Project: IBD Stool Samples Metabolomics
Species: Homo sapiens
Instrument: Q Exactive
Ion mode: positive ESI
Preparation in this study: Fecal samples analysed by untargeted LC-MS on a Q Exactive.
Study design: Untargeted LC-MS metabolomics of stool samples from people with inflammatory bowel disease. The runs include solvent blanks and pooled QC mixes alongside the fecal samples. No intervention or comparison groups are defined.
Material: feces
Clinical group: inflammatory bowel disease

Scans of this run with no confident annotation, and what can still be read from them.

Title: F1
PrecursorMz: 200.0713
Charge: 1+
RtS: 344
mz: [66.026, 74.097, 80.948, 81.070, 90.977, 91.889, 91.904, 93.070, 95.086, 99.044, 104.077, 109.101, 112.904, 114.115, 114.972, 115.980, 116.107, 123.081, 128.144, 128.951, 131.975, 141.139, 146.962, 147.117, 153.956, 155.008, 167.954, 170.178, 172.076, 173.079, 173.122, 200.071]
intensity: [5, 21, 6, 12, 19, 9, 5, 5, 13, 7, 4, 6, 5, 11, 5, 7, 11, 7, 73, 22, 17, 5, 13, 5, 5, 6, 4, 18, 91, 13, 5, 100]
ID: Precursor loses CO to 172.076. By mass alone: 123.081 C8H11O+. Formula: undetermined. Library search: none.

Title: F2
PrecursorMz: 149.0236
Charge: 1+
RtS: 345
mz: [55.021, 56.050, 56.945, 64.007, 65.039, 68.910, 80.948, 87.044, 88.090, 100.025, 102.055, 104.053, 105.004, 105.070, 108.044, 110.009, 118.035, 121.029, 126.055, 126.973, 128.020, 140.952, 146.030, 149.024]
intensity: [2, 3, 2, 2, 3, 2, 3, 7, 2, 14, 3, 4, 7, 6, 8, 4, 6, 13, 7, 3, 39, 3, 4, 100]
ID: The ion is C8H5O3+. A better scan would help confirm this.

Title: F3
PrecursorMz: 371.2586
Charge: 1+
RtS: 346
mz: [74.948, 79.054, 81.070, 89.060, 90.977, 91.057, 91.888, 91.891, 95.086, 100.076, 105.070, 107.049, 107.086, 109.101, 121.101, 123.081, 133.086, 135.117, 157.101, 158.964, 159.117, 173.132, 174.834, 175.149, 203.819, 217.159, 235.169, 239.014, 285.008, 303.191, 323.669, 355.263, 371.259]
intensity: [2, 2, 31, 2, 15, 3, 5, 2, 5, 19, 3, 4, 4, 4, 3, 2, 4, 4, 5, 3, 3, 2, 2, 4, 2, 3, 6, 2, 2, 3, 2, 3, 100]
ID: Ion formula probably C24H35O3+. Estimated probability 0.74.
Assigned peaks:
371.259: C24H35O3+ (precursor)
235.169: C15H23O2+
217.159: C15H21O+
175.149: C13H19+
173.132: C13H17+
159.117: C12H15+
157.101: C12H13+
135.117: C10H15+
123.081: C8H11O+
121.101: C9H13+
109.101: C8H13+
107.086: C8H11+
107.049: C7H7O+
105.070: C8H9+
95.086: C7H11+
81.070: C6H9+
79.054: C6H7+
Structure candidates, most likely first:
3-oxochola-4,6-dien-24-oate, CC(CCC(=O)O)C1CCC2C3C=CC4=CC(=O)CCC4(C)C3CCC12C as [M+H]+: 0.13
CC(CCC(=O)O)C1CCC2C3C(=O)C=C4C=CCCC4(C)C3CCC12C as [M+H]+ (in silico): 0.06
CC12CCC(O)CC1=CC(=O)C1C2CCC2(C)C1CC(O)C2C1=CCCC1 as [M+H]+: 0.04
3beta-Hydroxy-7-oxochol-5-en-24-oic Acid, CC(CCC(=O)O)C1CCC2C3C(=O)C=C4CC(O)CCC4(C)C3CCC12C as [M+H-H2O]+: 0.04
not listed: 0.73

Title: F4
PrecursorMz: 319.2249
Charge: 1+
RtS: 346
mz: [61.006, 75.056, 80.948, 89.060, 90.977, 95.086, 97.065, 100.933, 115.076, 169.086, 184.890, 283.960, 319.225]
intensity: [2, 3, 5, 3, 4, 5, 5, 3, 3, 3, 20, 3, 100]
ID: The ion is C18H32NaO3+. This ion alone may not settle the call.

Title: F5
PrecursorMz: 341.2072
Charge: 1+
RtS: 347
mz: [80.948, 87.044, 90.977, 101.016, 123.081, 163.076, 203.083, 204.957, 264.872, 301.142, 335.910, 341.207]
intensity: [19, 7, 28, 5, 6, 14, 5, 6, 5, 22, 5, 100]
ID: By mass alone: 123.081 C8H11O+, 87.044 C4H7O2+. Formula: undetermined. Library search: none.

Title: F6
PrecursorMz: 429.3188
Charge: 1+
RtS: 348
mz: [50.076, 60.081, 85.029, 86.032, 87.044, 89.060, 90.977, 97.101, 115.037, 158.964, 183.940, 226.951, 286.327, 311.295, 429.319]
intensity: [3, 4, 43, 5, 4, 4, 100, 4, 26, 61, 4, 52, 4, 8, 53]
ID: Ion formula probably C22H46NaO6+. A better scan would help confirm this. Much of the strong signal is not assigned to this ion.

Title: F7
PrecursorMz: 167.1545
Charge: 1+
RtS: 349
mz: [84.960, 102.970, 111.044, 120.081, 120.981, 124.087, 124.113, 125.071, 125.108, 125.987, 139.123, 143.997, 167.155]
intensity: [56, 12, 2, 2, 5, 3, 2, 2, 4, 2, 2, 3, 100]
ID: Ion formula probably C10H19N2+. This spectrum alone may not be enough to confirm it.

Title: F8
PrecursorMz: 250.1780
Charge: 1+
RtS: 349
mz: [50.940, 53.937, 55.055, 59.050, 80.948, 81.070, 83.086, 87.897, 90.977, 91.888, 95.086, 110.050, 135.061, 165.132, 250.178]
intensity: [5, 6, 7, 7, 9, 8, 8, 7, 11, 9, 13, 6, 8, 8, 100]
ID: The ion is C13H25NNaO2+. This ion alone may not settle the call.

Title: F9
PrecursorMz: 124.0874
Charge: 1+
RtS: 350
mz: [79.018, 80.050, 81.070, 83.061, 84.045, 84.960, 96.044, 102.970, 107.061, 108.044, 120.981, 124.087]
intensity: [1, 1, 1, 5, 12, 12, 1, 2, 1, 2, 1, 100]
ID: Ion formula probably C6H10N3+. This spectrum alone may not be enough to confirm it.

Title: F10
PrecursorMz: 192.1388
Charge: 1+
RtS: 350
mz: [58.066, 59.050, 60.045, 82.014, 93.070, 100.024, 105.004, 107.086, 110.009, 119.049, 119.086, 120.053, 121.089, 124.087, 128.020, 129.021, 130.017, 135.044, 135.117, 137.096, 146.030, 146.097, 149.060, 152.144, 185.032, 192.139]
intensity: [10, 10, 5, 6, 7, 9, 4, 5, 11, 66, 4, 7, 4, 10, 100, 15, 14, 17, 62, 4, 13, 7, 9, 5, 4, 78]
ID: Ion formula probably C12H18NO+.

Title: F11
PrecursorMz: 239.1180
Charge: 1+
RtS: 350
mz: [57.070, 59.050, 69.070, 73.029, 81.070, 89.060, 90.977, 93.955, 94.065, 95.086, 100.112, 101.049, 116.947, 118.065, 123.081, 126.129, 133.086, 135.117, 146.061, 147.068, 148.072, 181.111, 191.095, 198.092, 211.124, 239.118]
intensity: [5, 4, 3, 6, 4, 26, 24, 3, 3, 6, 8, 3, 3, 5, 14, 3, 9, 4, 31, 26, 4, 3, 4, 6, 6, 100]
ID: Ion C15H15N2O+, likely [M+H]+ of C15H14N2O; structure open. A better scan would help confirm this. Estimated probability 0.72.
Assigned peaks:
239.118: C15H15N2O+ (precursor)
211.124: C14H15N2+ (CO lost)
198.092: C13H12NO+ (C2H3N lost)
147.068: C9H9NO+•
146.061: C9H8NO+ (C6H7N lost)
123.081: C8H11O+
118.065: C8H8N+
95.086: C7H11+
94.065: C6H8N+
81.070: C6H9+
69.070: C5H9+
59.050: C3H7O+
57.070: C4H9+

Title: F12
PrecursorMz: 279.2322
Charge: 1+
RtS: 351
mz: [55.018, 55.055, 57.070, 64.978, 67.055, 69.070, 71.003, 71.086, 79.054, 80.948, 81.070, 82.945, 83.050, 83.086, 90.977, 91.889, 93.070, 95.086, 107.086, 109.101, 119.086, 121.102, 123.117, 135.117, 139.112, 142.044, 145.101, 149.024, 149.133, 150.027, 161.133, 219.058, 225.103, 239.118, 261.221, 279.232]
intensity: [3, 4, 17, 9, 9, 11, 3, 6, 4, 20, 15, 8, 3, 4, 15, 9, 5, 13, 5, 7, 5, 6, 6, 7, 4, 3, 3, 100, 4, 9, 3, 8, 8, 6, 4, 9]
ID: Ion formula probably C18H31O2+. Much of the strong signal is not assigned to this ion.

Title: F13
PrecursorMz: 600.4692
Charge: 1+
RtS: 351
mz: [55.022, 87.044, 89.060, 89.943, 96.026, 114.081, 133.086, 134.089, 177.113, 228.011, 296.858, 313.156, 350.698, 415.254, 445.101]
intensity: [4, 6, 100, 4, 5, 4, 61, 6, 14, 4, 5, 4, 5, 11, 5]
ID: Likely Polidocanol, CCCCCCCCCCCCOCCOCCOCCOCCOCCOCCOCCOCCOCCO or a close isomer (C30H62O10, [M+NH4]+). Class: Organooxygen compounds. Estimated probability 0.85.
Assigned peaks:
415.254: C18H39O10+
177.113: C8H17O4+
133.086: C6H13O3+
89.060: C4H9O2+
87.044: C4H7O2+
Structure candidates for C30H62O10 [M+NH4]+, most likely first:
Polidocanol, CCCCCCCCCCCCOCCOCCOCCOCCOCCOCCOCCOCCOCCO: 0.85
not listed: 0.15

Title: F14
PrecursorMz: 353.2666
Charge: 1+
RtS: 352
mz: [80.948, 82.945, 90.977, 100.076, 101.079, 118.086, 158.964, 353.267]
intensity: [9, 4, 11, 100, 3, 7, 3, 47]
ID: The ion is C19H38NaO4+. This ion alone may not settle the call. Much of the strong signal is not assigned to this ion.

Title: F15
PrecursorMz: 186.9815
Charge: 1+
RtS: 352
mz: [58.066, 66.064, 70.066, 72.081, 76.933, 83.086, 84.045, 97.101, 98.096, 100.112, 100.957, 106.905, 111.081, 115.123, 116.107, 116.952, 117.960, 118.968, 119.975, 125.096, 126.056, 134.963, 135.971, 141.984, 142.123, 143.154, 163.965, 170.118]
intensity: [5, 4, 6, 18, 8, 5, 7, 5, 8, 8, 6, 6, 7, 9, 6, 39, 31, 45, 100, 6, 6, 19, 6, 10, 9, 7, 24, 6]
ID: Reads as inorganic or metal-containing ion. Estimated probability 0.80.

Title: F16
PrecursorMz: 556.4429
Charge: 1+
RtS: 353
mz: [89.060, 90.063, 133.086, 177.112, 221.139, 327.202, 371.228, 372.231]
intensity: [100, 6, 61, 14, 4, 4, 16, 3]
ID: Likely Octaethylene glycol monododecyl ether, CCCCCCCCCCCCOCCOCCOCCOCCOCCOCCOCCOCCO or a close isomer (C28H58O9, [M+NH4]+). Class: Organooxygen compounds. Estimated probability 0.73.
Assigned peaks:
371.228: C16H35O9+
327.202: C14H31O8+
177.112: C8H17O4+
133.086: C6H13O3+
89.060: C4H9O2+
Structure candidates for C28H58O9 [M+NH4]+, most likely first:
Octaethylene glycol monododecyl ether, CCCCCCCCCCCCOCCOCCOCCOCCOCCOCCOCCOCCO: 0.73
not listed: 0.27
